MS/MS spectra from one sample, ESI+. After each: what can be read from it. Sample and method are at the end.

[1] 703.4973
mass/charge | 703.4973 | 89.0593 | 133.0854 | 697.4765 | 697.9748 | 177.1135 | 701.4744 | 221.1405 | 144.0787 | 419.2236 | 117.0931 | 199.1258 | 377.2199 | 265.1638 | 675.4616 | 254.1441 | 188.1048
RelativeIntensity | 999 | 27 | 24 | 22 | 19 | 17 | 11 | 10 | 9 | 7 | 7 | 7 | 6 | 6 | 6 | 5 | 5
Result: Best ion formula, uncertain: C36H72NaO11+. A better scan would help confirm this. Observed at 476 s.

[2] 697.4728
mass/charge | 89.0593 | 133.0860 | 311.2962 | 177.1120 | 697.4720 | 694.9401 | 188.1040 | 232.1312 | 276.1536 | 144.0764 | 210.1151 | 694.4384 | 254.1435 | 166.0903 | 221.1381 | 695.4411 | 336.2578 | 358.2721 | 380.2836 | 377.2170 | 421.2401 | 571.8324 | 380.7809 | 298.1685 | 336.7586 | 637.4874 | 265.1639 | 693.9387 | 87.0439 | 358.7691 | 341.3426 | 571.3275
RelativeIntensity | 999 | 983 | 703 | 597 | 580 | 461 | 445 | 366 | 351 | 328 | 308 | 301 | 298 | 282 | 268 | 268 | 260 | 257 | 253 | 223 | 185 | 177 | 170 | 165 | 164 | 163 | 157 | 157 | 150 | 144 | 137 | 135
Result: By mass alone: 144.0764 C5H10N3O2+, 89.0593 C4H9O2+, 87.0439 C4H7O2+. Commonly read as 89.0593 (polyethylene glycol unit), though other structures fit. Observed at 477 s.

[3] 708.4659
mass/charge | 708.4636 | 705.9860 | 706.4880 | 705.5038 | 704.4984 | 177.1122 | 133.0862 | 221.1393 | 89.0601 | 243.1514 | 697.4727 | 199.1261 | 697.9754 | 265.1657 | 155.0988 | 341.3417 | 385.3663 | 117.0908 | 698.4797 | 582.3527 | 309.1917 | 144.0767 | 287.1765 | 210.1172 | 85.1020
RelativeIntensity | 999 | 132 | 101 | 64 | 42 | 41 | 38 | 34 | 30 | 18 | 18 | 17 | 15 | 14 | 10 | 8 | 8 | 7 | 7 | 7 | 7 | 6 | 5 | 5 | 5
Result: By mass alone: 117.0908 C6H13O2+, 89.0601 C4H9O2+. Commonly read as 89.0601 (polyethylene glycol unit), though other structures fit. Observed at 476 s.

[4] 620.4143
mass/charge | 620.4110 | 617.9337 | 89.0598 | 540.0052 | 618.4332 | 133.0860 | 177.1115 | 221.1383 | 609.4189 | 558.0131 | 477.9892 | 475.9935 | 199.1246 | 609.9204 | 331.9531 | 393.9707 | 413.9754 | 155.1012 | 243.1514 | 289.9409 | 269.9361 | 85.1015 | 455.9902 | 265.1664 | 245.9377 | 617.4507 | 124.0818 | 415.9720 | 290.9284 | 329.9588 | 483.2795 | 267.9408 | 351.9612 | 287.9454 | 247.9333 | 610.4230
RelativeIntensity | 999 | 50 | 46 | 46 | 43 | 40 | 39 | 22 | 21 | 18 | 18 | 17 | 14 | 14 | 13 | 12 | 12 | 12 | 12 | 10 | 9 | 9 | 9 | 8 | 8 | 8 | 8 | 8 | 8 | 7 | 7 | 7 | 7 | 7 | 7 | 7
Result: By mass alone: 89.0598 C4H9O2+, 85.1015 C6H13+. Commonly read as 89.0598 (polyethylene glycol unit), though other structures fit. Observed at 480 s.

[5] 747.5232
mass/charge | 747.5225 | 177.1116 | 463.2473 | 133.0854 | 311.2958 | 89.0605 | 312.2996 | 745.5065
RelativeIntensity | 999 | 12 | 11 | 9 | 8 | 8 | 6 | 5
label | C38H76NaO12+ (precursor) | - | - | - | C20H39O2+ | C4H9O2+ | - | -
Result: Best ion formula, uncertain: C38H76NaO12+. (p = 0.57). Observed at 473 s.
Chance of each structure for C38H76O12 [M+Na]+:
CCCCCCCCCCCCCCCCCC(=O)OCCOCCOCCOCCOCCOCCOCCOCCOCCOCCO (0.51)
none of these (0.49)

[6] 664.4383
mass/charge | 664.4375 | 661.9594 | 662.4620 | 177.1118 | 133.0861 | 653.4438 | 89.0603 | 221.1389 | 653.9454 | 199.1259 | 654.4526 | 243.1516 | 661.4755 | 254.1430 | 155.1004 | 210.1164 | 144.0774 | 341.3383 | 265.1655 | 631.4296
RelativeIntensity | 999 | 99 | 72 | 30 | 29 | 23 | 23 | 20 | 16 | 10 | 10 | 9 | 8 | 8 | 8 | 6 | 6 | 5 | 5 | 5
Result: By mass alone: 89.0603 C4H9O2+. Commonly read as 89.0603 (polyethylene glycol unit), though other structures fit. Observed at 478 s.

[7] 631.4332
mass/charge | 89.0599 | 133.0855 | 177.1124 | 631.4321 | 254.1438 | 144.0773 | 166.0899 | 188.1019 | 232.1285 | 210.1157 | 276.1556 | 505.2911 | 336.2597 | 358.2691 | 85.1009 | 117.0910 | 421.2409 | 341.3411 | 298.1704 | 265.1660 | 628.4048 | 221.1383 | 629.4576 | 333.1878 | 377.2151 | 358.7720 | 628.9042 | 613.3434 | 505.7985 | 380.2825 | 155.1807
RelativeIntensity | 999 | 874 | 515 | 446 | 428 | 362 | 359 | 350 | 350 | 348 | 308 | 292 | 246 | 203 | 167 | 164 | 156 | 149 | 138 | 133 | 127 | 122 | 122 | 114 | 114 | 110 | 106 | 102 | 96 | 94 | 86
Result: By mass alone: 117.0910 C6H13O2+, 89.0599 C4H9O2+, 85.1009 C6H13+. Commonly read as 89.0599 (polyethylene glycol unit), though other structures fit. Observed at 480 s.

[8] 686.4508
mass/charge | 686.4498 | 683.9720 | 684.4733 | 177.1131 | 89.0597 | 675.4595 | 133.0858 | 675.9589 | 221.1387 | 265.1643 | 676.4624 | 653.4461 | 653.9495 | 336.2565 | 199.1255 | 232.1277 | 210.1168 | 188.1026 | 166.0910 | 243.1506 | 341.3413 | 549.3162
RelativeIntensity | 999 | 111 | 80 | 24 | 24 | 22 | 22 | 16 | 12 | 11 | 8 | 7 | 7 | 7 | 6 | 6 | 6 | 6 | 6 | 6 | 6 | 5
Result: By mass alone: 89.0597 C4H9O2+. Commonly read as 89.0597 (polyethylene glycol unit), though other structures fit. Observed at 478 s.

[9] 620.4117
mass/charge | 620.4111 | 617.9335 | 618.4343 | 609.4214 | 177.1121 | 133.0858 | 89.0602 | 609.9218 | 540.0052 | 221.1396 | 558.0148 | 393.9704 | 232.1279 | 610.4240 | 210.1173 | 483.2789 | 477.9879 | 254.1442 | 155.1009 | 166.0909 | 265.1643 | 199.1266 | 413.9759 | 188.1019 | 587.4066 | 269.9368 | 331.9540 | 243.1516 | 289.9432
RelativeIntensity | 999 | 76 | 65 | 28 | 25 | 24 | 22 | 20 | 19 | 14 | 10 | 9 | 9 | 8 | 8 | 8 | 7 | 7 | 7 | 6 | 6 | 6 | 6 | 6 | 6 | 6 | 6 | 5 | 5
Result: By mass alone: 89.0602 C4H9O2+. Commonly read as 89.0602 (polyethylene glycol unit), though other structures fit. Observed at 481 s.

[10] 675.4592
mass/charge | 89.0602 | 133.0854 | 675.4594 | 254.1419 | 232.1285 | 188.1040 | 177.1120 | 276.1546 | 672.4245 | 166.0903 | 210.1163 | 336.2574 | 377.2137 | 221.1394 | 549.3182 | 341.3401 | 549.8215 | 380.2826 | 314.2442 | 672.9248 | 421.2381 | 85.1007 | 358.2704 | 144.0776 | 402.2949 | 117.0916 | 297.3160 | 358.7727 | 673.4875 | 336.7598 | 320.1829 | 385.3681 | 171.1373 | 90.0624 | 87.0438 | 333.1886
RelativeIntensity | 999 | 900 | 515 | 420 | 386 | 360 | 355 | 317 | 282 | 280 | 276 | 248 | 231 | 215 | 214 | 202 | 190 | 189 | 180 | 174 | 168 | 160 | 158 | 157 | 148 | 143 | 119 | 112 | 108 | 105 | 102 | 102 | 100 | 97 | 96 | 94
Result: By mass alone: 117.0916 C6H13O2+, 89.0602 C4H9O2+, 87.0438 C4H7O2+, 85.1007 C6H13+. Commonly read as 89.0602 (polyethylene glycol unit), though other structures fit. Observed at 478 s.

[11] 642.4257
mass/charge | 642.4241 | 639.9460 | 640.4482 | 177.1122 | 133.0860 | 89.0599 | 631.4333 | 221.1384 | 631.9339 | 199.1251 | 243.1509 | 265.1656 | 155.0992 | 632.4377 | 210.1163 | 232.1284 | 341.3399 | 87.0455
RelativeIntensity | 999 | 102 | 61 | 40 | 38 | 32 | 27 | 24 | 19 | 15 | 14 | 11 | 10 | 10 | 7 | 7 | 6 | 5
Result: By mass alone: 89.0599 C4H9O2+. Commonly read as 89.0599 (polyethylene glycol unit), though other structures fit. Observed at 479 s.

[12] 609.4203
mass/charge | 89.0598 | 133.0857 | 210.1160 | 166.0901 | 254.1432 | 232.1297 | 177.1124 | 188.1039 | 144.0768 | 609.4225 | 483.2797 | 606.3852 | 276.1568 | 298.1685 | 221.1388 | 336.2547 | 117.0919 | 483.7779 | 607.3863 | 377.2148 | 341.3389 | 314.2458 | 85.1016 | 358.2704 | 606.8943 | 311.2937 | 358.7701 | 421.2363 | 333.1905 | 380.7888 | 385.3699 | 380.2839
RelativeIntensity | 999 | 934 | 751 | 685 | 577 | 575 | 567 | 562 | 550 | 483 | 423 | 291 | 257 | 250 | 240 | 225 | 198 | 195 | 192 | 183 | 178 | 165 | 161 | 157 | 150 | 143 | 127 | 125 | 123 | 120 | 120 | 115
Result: By mass alone: 144.0768 C5H10N3O2+, 89.0598 C4H9O2+, 85.1016 C6H13+. Commonly read as 89.0598 (polyethylene glycol unit), though other structures fit. Observed at 481 s.

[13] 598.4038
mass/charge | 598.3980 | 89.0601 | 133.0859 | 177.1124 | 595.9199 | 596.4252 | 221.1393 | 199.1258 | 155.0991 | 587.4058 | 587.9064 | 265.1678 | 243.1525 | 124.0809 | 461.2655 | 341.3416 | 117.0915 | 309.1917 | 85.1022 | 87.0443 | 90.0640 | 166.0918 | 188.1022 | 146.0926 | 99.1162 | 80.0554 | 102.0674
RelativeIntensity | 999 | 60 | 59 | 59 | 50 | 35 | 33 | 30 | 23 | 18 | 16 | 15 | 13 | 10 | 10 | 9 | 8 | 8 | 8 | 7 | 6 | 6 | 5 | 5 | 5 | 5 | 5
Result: By mass alone: 117.0915 C6H13O2+, 99.1162 C7H15+, 89.0601 C4H9O2+, 87.0443 C4H7O2+. Commonly read as 89.0601 (polyethylene glycol unit), though other structures fit. Observed at 481 s.

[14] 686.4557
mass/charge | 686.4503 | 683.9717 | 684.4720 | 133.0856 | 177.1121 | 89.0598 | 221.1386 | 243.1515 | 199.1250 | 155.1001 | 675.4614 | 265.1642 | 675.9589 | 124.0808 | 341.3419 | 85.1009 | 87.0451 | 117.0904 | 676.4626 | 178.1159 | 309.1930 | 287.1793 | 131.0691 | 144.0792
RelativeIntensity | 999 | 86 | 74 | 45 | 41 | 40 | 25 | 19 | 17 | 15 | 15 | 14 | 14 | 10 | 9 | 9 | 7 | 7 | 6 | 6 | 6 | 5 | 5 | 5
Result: By mass alone: 89.0598 C4H9O2+, 85.1009 C6H13+. Commonly read as 89.0598 (polyethylene glycol unit), though other structures fit. Observed at 477 s.

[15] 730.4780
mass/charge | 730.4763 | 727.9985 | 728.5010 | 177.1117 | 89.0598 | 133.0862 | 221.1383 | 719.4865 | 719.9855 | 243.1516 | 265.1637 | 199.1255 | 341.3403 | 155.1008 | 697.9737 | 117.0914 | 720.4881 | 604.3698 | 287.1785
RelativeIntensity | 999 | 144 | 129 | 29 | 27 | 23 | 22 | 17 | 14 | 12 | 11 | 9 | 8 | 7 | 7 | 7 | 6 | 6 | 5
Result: By mass alone: 89.0598 C4H9O2+. Commonly read as 89.0598 (polyethylene glycol unit), though other structures fit. Observed at 475 s.

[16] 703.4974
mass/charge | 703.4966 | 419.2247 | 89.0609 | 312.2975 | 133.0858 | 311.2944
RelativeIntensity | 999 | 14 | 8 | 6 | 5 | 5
label | C36H72NaO11+ (precursor) | C18H36NaO9+ | - | - | - | C20H39O2+
Result: Ion C36H72NaO11+, likely [M+Na]+ of C36H72O11; structure open. (p = 0.73). Observed at 474 s.
Chance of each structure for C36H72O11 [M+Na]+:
CCCCCCCCCCCCCCCCCC(=O)OCCOCCOCCOCCOCCOCCOCCOCCOCCO (0.48)
none of these (0.52)
